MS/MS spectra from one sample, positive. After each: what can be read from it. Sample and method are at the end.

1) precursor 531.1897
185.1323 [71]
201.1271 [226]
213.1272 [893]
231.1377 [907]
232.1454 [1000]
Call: Tentative formulas, best first: C20H35O16+ (score 0.33, explains 90%). tR 3.1 min.

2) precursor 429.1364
97.0287 [26] C5H5O2+
177.0907 [24] C11H13O2+
195.1014 [23] C11H15O3+
217.0830 [22] C11H14NaO3+
235.0938 [470] C11H16NaO4+
365.1201 [61] C16H22NaO8+ loss of CH2O2 + H2O
393.1151 [479]
411.1257 [70] C17H24NaO10+ loss of H2O
429.1362 [1000] C17H26NaO11+ precursor
Call: C17H26NaO11+; most likely C17H26O11 as [M+Na]+. No structure assigned. A better scan would help confirm this. tR 3.1 min.

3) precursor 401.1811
85.0289 [53] C4H5O2+
95.0859 [82] C7H11+
105.0702 [88] C8H9+
107.0859 [57] C8H11+
119.0856 [73] C9H11+
121.1016 [47] C9H13+
123.0805 [226] C8H11O+
133.0651 [44] C9H9O+
133.1012 [41] C10H13+
145.1011 [49] C11H13+
147.1165 [65] C11H15+
149.0961 [211] C10H13O+
151.0752 [234] C9H11O2+
161.1324 [182] C12H17+
165.1274 [104] C11H17O+
167.0700 [56] C9H11O3+
171.1168 [102] C13H15+
179.1430 [46] C12H19O+
189.1272 [772] C13H17O+
207.1378 [1000] C13H19O2+
225.1483 [82] C13H21O3+
315.0853 [70]
330.1093 [91]
383.1482 [61]
Call: C19H29O9+; most likely C19H28O9 as [M+H]+. No structure assigned. tR 3.1 min.

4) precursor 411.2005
85.0288 [96] C4H5O2+
119.0855 [62] C9H11+
135.0802 [60] C9H11O+
145.1008 [43] C11H13+
147.0801 [62] C10H11O+
159.1165 [119] C12H15+
161.0957 [152] C11H13O+
161.1320 [51] C12H17+
171.1164 [57] C13H15+
173.0958 [102] C12H13O+
173.1320 [41] C13H17+
174.1036 [150] C12H14O+•
175.1113 [78] C12H15O+
177.1270 [75] C12H17O+
185.1321 [50] C14H17+
187.1114 [86] C13H15O+
189.1269 [1000] C13H17O+
198.1034 [43]
201.1269 [166] C14H17O+
203.1426 [41] C14H19O+
213.1269 [164] C15H17O+
215.1425 [43] C15H19O+
219.1374 [97] C14H19O2+
231.1374 [151] C15H19O2+
249.1478 [372] C15H21O3+
Call: C21H31O8+; most likely C21H30O8 as [M+H]+. No structure assigned. tR 3.1 min.

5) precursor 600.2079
85.0289 [43] C4H5O2+
122.0271 [174] C3H8NO2S+
185.1328 [60] C14H17+
213.1273 [788] C15H17O+
231.1378 [1000] C15H19O2+
249.1119 [393] C14H17O4+
352.1579 [95] C18H26NO4S+
Call: Ion formula probably C27H38NO12S+. tR 3.2 min.

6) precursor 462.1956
85.0289 [362] C4H5O2+
97.0289 [1000] C5H5O2+
105.0702 [69] C8H9+
115.0392 [69] C5H7O3+
127.0392 [119] C6H7O3+
145.0494 [183] C6H9O4+
145.1009 [73] C11H13+
147.1166 [61] C11H15+
157.1015 [42] C12H13+
159.1165 [49] C12H15+
161.0443 [77] C6H9O5+
161.0961 [69] C11H13O+
171.1171 [50] C13H15+
173.0961 [403] C12H13O+
173.1328 [67] C13H17+
187.1478 [47] C14H19+
197.1325 [133] C15H17+
199.1478 [42] C15H19+
203.1429 [175] C14H19O+
215.1430 [189] C15H19O+
217.1587 [63] C15H21O+
233.1535 [271] C15H21O2+
391.1752 [101]
Call: C20H32NO11+; most likely C20H28O11 as [M+NH4]+. No structure assigned. A better scan would help confirm this. tR 3.2 min.

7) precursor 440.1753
105.0701 [130] C8H9+
125.0597 [94] C7H9O2+
133.0647 [66] C9H9O+
151.0753 [45] C9H11O2+
165.0909 [347] C10H13O2+
193.0858 [184] C11H13O3+
197.0806 [43] C10H13O4+
211.0962 [1000] C11H15O4+
Call: C17H30NO12+; most likely C17H26O12 as [M+NH4]+. No structure assigned. tR 3.2 min.

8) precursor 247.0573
159.1167 [13]
171.0416 [260] C9H8NaO2+ loss of C2H4O3
172.0880 [10]
173.0963 [15]
173.1320 [17]
183.1164 [11]
185.0963 [14]
186.1039 [51]
187.0368 [12] C9H8NaO3+ loss of C2H4O2
187.1115 [12]
196.0882 [21]
199.1123 [19]
201.1274 [106]
203.0677 [209] C10H12NaO3+ loss of CO2
211.1117 [137]
214.0990 [13]
215.0313 [208] C10H8NaO4+ loss of CH4O
219.0629 [33] C10H12NaO4+ loss of CO
229.1226 [50]
247.0575 [1000] C11H12NaO5+ precursor
Call: C11H12NaO5+; most likely C11H12O5 as [M+Na]+. No structure assigned. A better scan would help confirm this. tR 3.2 min.

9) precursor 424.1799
97.0288 [91] C5H5O2+
105.0701 [186] C8H9+
125.0598 [112] C7H9O2+
133.0648 [80] C9H9O+
151.0753 [58] C9H11O2+
165.0909 [440] C10H13O2+
193.0858 [204] C11H13O3+
195.1017 [61] C11H15O3+
197.0806 [52] C10H13O4+
209.0807 [93] C11H13O4+
211.0963 [1000] C11H15O4+
Call: Ion formula probably C17H30NO11+. tR 3.3 min.

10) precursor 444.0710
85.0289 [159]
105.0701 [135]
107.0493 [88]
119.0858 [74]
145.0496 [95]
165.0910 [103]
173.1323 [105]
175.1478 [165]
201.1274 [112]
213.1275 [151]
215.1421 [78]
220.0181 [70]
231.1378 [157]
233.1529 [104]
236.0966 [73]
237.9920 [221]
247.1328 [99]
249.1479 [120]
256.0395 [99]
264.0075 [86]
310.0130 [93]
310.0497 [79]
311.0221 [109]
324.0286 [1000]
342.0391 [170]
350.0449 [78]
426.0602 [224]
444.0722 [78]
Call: Reads as calcium adduct ion (CaC14H25O11Cl+). tR 3.3 min.

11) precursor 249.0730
198.1038 [62]
199.0365 [621]
203.0677 [100] C10H12NaO3+ loss of CH2O2
213.0520 [130]
213.1272 [190]
231.0626 [1000] C11H12NaO4+ loss of H2O
231.1374 [76]
249.0732 [145] C11H14NaO5+ precursor
Call: Tentatively Genipin, COC(=O)C1=COC(O)C2C(CO)=CCC12 (C11H14O5, [M+Na]+). Class: Prenol lipids. tR 3.3 min.
Structure candidates for C11H14O5 [M+Na]+, most likely first: Genipin, COC(=O)C1=COC(O)C2C(CO)=CCC12, p=0.58 | COC(=O)C1=C2CCC(C)=C2C(O)OC1O, p=0.07 | not listed, p=0.35

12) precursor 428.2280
157.1011 [49] C12H13+
185.1323 [102] C14H17+
198.1037 [131] C14H14O+•
201.1272 [100] C14H17O+
213.1272 [1000] C15H17O+
231.1377 [607] C15H19O2+
249.1482 [797] C15H21O3+
Call: [M+NH4]+ of C21H30O8; a weak lead is Pteroside D, Cc1cc2c(c(C)c1CCOC1OC(CO)C(O)C(O)C1O)C(=O)C(C)(C)C2O or something close to it. tR 3.3 min.
Structure candidates for C21H30O8 [M+NH4]+, most likely first: Pteroside D, Cc1cc2c(c(C)c1CCOC1OC(CO)C(O)C(O)C1O)C(=O)C(C)(C)C2O, p=0.31 | Pteroside A, Cc1cc2c(c(C)c1CCOC1OC(CO)C(O)C(O)C1O)C(=O)C(C)(CO)C2, p=0.24 | Cc1cc2c(c(CO)c1CCOC1OC(CO)C(O)C(O)C1O)C(=O)C(C)C2C, p=0.04 | not listed, p=0.41

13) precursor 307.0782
80.9484 [338]
231.0622 [138] C11H12NaO4+ loss of C2H4O3
247.0581 [52] C11H12NaO5+ loss of C2H4O2
275.0522 [1000] C12H12NaO6+ loss of CH4O
307.0785 [502] C13H16NaO7+ precursor
Call: C13H16NaO7+; most likely C13H16O7 as [M+Na]+. No structure assigned. tR 3.3 min.

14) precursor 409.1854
97.0288 [240] C5H5O2+
105.0702 [81] C8H9+
119.0493 [96] C8H7O+
119.0856 [69] C9H11+
135.0804 [93] C9H11O+
145.1011 [71] C11H13+
157.1011 [64] C12H13+
159.1167 [128] C12H15+
161.0959 [131] C11H13O+
165.0908 [68] C10H13O2+
166.0942 [74]
171.1166 [85] C13H15+
173.0960 [150] C12H13O+
174.1037 [126] C12H14O+•
175.1115 [89] C12H15O+
177.1273 [63] C12H17O+
185.1324 [63] C14H17+
187.1116 [166] C13H15O+
189.1272 [1000] C13H17O+
191.1427 [66] C13H19O+
201.1272 [110] C14H17O+
211.0960 [108] C11H15O4+
212.0995 [177]
213.1271 [229] C15H17O+
215.1427 [86] C15H19O+
219.1376 [83] C14H19O2+
231.1377 [181] C15H19O2+
249.1481 [136] C15H21O3+
Call: Ion formula probably C21H29O8+. A better scan would help confirm this. tR 3.3 min.

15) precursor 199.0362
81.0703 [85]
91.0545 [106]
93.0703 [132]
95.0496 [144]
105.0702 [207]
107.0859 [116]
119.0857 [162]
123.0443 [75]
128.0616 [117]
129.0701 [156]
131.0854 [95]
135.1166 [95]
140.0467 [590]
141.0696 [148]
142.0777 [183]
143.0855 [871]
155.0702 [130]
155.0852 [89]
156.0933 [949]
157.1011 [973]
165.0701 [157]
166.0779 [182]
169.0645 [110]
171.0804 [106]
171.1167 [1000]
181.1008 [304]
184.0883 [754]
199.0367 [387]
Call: Ion formula probably C10H8NaO3+. Possibly formed in the source. tR 3.3 min.

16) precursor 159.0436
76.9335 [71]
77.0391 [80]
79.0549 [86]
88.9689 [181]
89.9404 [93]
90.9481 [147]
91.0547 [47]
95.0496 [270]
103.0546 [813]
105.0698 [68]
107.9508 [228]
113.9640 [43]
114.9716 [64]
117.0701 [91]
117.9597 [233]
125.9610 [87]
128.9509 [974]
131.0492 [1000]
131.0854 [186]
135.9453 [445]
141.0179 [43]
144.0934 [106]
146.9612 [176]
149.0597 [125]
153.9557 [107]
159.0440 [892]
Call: Ion formula probably C10H7O2+. tR 3.3 min.

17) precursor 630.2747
85.0290 [84] C4H5O2+
97.0286 [51] C5H5O2+
107.0493 [86] C7H7O+
135.1167 [52] C10H15+
145.0648 [57] C10H9O+
159.0802 [48] C11H11O+
167.0702 [1000] C9H11O3+
173.0596 [228] C11H9O2+
181.0496 [87] C9H9O4+
181.0860 [93] C10H13O3+
187.0757 [120] C12H11O2+
190.0625 [76]
199.0757 [102] C13H11O2+
203.1796 [47] C15H23+
205.0857 [444] C12H13O3+
217.0860 [401] C13H13O3+
219.1020 [47] C13H15O3+
231.1015 [335] C14H15O3+
235.0956 [57]
247.0958 [107] C14H15O4+
265.1077 [62] C14H17O5+
291.1012 [46] C19H15O3+
315.0875 [46] C17H15O6+
330.1095 [106] C18H18O6+•
351.1248 [54]
383.1482 [372]
385.1632 [152]
401.1591 [115]
Call: [M+NH4]+ of C29H40O14; a weak lead is COc1cc(C(OC)C2COC(c3cc(OC)c(O)c(OC)c3)C2COC2OC(CO)C(O)C(O)C2O)cc(OC)c1O or something close to it. Class: Lignan glycosides. tR 3.4 min.
Structure candidates for C29H40O14 [M+NH4]+, most likely first: COc1cc(C(OC)C2COC(c3cc(OC)c(O)c(OC)c3)C2COC2OC(CO)C(O)C(O)C2O)cc(OC)c1O, p=0.41 | COc1cc(C2OCC(C(OC)c3cc(OC)c(OC4OC(CO)C(O)C(O)C4O)c(OC)c3)C2CO)cc(OC)c1O (in silico), p=0.04 | not listed, p=0.55

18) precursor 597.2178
107.0494 [55] C7H7O+
127.0391 [45] C6H7O3+
167.0702 [236] C9H11O3+
181.0494 [235] C9H9O4+
187.0753 [43] C12H11O2+
218.0572 [46]
233.0806 [1000] C13H13O4+
263.0911 [181] C14H15O5+
417.1540 [220] C22H25O8+
Call: [M+H]+ of C28H36O14; a weak lead is COc1cc(C(=O)C2COC(c3cc(OC)c(OC4OC(CO)C(O)C(O)C4O)c(OC)c3)C2CO)cc(OC)c1O or something close to it. Class: Lignan glycosides. tR 3.5 min.

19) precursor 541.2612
85.0289 [100] C4H5O2+
145.1009 [71] C11H13+
157.1012 [49] C12H13+
159.1164 [49] C12H15+
173.1325 [133] C13H17+
177.0909 [47] C11H13O2+
181.0498 [47] C9H9O4+
187.1478 [54] C14H19+
197.1322 [135] C15H17+
205.1584 [62] C14H21O+
215.1429 [483] C15H19O+
233.1533 [1000] C15H21O2+
395.2063 [94] C21H31O7+
Call: C25H42NaO11+; most likely C25H42O11 as [M+Na]+. No structure assigned. Class: Fatty Acyls. This ion alone may not settle the call. tR 3.5 min.

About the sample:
Species: Stachytarpheta cayennensis
Mass spectrometer: Q Exactive
Latitude and longitude as deposited: 21.62 N, 158.02 W
Method: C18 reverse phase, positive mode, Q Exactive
Material: plant
Extract: methanol-water (4:1)
Title: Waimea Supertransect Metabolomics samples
